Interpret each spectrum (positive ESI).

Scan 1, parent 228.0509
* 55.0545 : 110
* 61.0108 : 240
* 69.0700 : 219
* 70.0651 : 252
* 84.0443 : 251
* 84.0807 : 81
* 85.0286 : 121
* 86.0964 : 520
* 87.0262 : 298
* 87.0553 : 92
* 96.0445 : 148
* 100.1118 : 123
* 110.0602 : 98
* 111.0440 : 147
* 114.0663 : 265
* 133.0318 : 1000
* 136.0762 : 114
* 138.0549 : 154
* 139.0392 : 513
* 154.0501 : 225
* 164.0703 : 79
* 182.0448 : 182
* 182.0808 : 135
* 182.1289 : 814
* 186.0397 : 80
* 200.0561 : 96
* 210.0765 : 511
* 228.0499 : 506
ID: Best ion formula, uncertain: C9H10NO6+. This scan alone may not settle the call. Observed at 180 s.

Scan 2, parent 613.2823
* 55.0545 : 71 (C4H7+)
* 67.0544 : 66 (C5H7+)
* 70.0652 : 131 (C4H8N+)
* 84.0807 : 123 (C5H10N+)
* 93.0699 : 96 (C7H9+)
* 95.0857 : 90 (C7H11+)
* 107.0854 : 110 (C8H11+)
* 119.0860 : 127 (C9H11+)
* 126.0221 : 756 (C2H8NO3S+)
* 133.1011 : 89 (C10H13+)
* 145.1011 : 80 (C11H13+)
* 147.1165 : 86 (C11H15+)
* 157.1016 : 85 (C12H13+)
* 159.1173 : 82 (C12H15+)
* 171.1165 : 66 (C13H15+)
* 185.1324 : 104 (C14H17+)
* 199.1489 : 117 (C15H19+)
* 208.0635 : 132 (C7H14NO4S+)
* 209.1321 : 196
* 213.1640 : 130 (C16H21+)
* 227.1430 : 181 (C16H19O+)
* 227.1792 : 73 (C17H23+)
* 319.2423 : 164
* 337.2525 : 345
* 462.2673 : 1000 (C22H40NO9+)
* 480.2770 : 468
* 498.2884 : 442
* 516.3002 : 153 (C26H46NO7S+ (loss of H3NO3S))
ID: Tentatively 3-Sulfocholyltaurine, CC(CCC(=O)NCCS(=O)(=O)O)C1CCC2C3C(O)CC4CC(OS(=O)(=O)O)CCC4(C)C3CC(O)C12C or a related isomer (C26H45NO10S2, [M+NH4]+). Class: Steroids and steroid derivatives. Confidence 0.52. Observed at 67 s.
Ranked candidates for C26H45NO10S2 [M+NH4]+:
3-Sulfocholyltaurine, CC(CCC(=O)NCCS(=O)(=O)O)C1CCC2C3C(O)CC4CC(OS(=O)(=O)O)CCC4(C)C3CC(O)C12C: 26%
CC(CCC(=O)NCCS(=O)(=O)O)C1CCC2C3C(OS(=O)(=O)O)CC4CC(O)CCC4(C)C3CC(O)C12C: 16%
none of these: 58%

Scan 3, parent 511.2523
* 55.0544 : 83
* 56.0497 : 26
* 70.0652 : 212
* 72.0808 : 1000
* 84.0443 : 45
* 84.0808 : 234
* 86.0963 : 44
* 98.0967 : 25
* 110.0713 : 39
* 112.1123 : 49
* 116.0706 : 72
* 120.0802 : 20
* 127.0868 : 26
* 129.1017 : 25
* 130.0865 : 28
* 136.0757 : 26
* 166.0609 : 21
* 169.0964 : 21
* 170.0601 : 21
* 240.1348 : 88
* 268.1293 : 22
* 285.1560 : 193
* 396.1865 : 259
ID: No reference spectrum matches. Formula: undetermined. Small ions: 116.0706 C5H10NO2+, 84.0808 C5H10N+, 72.0808 C4H10N+, 70.0652 C4H8N+, 55.0544 C4H7+. Possible markers: 84.0808 (lysine or pipecolate immonium), 70.0652 (proline immonium). Observed at 189 s.

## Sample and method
Source: Mus musculus
MS platform: Q Exactive
This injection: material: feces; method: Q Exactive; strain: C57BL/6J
Study: Hyperglycemic Gut Antibiotic Resilience
